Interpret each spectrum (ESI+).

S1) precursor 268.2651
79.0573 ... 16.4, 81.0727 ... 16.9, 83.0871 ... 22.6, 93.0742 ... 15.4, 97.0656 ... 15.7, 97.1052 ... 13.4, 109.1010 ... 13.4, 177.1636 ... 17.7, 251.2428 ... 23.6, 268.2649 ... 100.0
Fragments with one fitting formula: 109.1010 C8H13+, 97.0656 C6H9O+. RT 224 s.

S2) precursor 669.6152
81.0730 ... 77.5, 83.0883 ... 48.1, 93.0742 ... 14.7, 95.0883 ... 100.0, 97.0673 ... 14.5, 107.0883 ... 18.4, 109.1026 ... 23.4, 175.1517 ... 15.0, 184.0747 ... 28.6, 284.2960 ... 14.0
Fragments with one fitting formula: 109.1026 C8H13+. RT 255 s.

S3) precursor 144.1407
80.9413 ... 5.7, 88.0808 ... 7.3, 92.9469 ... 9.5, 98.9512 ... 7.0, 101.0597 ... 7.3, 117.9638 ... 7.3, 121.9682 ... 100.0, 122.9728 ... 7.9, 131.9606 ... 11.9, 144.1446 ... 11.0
Likely inorganic or metal-containing ion. Confidence 0.80. RT 264 s.

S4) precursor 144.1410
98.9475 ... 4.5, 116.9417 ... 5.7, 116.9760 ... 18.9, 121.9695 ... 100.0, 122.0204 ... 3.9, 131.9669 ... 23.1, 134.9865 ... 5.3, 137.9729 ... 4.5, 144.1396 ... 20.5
Likely inorganic or metal-containing ion. Confidence 0.80. RT 247 s.

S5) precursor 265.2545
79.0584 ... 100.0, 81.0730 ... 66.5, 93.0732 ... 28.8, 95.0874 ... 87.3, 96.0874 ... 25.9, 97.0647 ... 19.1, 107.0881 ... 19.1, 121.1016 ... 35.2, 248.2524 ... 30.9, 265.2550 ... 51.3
Ion formula probably C18H33O+. A better scan would help confirm this. Much of the strong signal is not assigned to this ion. RT 244 s.

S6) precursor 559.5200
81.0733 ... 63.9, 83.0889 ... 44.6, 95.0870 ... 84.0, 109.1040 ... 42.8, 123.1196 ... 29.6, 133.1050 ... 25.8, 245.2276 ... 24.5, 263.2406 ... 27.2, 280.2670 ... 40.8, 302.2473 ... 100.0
Ion formula probably C36H67N2O2+. A better scan would help confirm this. Much of the strong signal is not assigned to this ion. RT 228 s.

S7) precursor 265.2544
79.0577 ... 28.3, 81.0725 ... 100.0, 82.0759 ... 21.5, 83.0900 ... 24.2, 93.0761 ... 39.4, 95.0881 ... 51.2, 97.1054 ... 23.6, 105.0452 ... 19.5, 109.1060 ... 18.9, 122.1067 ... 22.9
Unknown. RT 245 s.

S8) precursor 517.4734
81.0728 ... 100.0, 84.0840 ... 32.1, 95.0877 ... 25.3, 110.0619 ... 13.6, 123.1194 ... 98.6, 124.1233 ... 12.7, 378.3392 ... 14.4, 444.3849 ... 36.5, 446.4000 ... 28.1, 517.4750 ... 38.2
Ion formula probably C33H61N2O2+. Much of the strong signal is not assigned to this ion. RT 254 s.

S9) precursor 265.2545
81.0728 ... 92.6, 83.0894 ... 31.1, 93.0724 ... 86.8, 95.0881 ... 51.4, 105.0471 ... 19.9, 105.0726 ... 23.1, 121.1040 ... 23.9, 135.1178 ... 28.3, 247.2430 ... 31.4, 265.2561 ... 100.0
Fragments with one fitting formula: 135.1178 C10H15+. RT 231 s.

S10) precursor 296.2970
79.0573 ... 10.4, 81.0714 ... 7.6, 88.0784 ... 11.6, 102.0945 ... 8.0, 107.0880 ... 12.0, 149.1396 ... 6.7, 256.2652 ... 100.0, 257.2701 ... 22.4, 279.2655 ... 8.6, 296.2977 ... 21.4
Tentative formulas, best first: C19H38NO+ (40% of fragment height). RT 245 s.

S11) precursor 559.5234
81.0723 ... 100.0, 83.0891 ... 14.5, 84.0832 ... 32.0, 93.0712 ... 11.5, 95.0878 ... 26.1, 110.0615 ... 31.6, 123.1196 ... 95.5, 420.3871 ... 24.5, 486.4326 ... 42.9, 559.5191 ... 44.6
Fragments with one fitting formula: 110.0615 C6H8NO+, 93.0712 C7H9+. RT 281 s.

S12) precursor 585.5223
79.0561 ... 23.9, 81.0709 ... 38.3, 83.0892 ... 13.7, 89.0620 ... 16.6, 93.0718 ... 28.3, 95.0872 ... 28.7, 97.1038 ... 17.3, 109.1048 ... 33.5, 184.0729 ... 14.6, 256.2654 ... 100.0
Ion formula probably C39H69O3+. Much of the strong signal is not assigned to this ion. RT 229 s.

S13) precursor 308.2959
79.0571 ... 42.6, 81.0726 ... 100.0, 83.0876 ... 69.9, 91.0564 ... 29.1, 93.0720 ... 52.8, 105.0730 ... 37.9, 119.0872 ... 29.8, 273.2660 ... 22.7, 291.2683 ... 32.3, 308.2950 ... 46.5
Ion formula probably C20H38NO+. A better scan would help confirm this. Much of the strong signal is not assigned to this ion. RT 242 s.

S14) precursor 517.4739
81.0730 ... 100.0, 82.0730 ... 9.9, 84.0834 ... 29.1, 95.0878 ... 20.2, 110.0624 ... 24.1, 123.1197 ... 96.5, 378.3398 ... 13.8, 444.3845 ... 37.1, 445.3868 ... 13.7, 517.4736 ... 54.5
Ion formula probably C33H61N2O2+. Much of the strong signal is not assigned to this ion. RT 243 s.

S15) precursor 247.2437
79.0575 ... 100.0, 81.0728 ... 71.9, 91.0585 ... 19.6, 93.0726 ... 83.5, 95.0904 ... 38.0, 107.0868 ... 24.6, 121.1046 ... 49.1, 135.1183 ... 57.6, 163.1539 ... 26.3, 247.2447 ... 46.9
Ion formula probably C18H31+. May be an in-source fragment. Much of the strong signal is not assigned to this ion. RT 234 s.

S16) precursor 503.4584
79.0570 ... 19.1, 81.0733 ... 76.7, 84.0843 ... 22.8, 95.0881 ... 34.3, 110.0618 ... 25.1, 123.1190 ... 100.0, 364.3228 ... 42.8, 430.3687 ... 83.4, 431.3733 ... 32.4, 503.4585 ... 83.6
Not annotated. RT 235 s.

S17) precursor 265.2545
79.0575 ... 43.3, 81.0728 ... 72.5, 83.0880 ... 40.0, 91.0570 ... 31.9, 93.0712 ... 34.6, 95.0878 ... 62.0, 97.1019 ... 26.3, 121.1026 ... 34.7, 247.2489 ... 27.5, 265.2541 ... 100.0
Ion formula C18H33O+; adduct and structure open. Much of the strong signal is not assigned to this ion. RT 233 s.

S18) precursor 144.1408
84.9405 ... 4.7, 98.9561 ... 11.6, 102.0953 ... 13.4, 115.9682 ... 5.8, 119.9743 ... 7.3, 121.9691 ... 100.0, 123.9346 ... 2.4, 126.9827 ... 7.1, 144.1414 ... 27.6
Likely inorganic or metal-containing ion. A better scan would help confirm this. Confidence 0.75. RT 267 s.

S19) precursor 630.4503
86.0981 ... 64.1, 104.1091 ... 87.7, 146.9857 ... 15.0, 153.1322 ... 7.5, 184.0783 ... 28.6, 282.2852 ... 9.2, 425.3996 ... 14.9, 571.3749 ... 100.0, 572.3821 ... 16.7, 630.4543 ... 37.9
Ion formula C32H66NNaO7P+; adduct and structure open. Another ion of the same compound would help confirm this. RT 270 s.

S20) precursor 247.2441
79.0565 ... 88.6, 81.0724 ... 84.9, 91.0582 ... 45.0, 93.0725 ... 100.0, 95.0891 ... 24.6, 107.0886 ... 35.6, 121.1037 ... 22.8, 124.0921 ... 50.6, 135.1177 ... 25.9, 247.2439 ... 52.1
Fragments with one fitting formula: 135.1177 C10H15+. RT 232 s.

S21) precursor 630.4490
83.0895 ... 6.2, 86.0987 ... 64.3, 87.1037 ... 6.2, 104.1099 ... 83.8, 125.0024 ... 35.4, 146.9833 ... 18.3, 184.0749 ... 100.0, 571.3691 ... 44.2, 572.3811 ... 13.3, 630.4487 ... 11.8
Ion formula C32H66NNaO7P+; adduct and structure open. Another ion of the same compound would help confirm this. RT 275 s.

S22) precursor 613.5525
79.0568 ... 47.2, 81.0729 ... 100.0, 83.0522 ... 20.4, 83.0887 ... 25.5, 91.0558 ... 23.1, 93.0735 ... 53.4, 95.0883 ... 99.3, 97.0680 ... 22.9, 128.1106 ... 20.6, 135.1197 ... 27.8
No confident match or formula. RT 226 s.

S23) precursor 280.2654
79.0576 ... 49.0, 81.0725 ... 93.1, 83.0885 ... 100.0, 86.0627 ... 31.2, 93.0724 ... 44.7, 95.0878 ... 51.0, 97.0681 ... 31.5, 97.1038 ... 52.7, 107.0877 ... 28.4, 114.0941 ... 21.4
Ion formula probably C18H34NO+. A better scan would help confirm this. Much of the strong signal is not assigned to this ion. RT 252 s.

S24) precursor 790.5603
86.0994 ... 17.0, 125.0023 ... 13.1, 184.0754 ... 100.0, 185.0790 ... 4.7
A weak lead: PC 34:2;O2, C42H80NO10P, [M+H]+. Confidence 0.63. RT 277 s.
Assigned peaks: 184.0754 C12H10NO+

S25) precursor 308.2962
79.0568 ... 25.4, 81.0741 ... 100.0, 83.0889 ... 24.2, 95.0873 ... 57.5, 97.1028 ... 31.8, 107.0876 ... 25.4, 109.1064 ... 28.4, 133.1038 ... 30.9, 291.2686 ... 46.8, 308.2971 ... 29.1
Ion formula probably C20H38NO+. Much of the strong signal is not assigned to this ion. RT 246 s.

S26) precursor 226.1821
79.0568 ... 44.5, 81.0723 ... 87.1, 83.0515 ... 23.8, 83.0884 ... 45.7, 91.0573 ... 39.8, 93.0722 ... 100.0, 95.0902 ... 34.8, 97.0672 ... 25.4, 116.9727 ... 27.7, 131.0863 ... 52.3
Ion formula probably C13H24NO2+. This spectrum alone may not be enough to confirm it. Much of the strong signal is not assigned to this ion. RT 248 s.

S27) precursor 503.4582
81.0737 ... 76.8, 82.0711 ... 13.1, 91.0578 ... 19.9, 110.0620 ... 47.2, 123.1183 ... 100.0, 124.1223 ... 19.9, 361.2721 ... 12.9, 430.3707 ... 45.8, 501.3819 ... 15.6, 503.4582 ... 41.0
No confident match or formula. RT 230 s.

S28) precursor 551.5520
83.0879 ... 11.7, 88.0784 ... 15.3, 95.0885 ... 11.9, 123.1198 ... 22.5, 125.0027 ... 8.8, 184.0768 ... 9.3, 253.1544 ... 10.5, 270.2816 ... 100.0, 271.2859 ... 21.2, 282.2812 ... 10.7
Ion formula probably C35H71N2O2+. Confidence 0.75. RT 241 s.
Assigned peaks: 270.2816 C17H36NO+ | 282.2812 C18H36NO+

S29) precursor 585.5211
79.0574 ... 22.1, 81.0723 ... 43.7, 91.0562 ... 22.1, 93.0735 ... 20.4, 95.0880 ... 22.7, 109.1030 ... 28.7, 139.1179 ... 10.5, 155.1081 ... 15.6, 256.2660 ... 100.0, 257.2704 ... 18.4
Fragments with one fitting formula: 155.1081 C9H15O2+. RT 227 s.

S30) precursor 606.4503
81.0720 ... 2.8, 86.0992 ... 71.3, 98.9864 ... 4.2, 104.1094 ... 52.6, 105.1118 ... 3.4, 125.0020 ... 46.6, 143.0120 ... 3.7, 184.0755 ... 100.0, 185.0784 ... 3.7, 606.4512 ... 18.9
Likely the lipid LPC 24:1 (C32H64NO7P, [M+H]+). Confidence 0.76. RT 248 s.
Assigned peaks: 184.0755 C12H10NO+ | 606.4512 precursor

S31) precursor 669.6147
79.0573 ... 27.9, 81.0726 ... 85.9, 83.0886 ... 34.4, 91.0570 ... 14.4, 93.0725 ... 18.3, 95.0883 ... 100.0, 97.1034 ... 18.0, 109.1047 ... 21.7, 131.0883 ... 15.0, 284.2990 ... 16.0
Unknown. RT 253 s.

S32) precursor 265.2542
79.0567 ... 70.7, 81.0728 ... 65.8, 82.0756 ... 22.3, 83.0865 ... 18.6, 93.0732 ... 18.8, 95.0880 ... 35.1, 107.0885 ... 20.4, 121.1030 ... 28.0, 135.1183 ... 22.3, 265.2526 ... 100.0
Ion formula C18H33O+; adduct and structure open. Much of the strong signal is not assigned to this ion. RT 242 s.

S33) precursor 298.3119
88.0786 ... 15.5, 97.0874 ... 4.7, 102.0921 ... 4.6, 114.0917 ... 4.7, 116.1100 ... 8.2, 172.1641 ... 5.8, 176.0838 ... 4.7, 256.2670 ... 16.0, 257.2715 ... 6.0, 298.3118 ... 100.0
Ion formula probably C19H40NO+. RT 266 s.

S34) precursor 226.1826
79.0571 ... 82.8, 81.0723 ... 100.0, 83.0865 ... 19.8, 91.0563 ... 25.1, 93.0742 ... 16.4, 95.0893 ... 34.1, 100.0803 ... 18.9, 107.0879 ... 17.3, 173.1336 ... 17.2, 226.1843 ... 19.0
Fragments with one fitting formula: 83.0865 C6H11+. RT 250 s.

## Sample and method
Mass spectrometer: maXis
Run type: pooled QC
Study: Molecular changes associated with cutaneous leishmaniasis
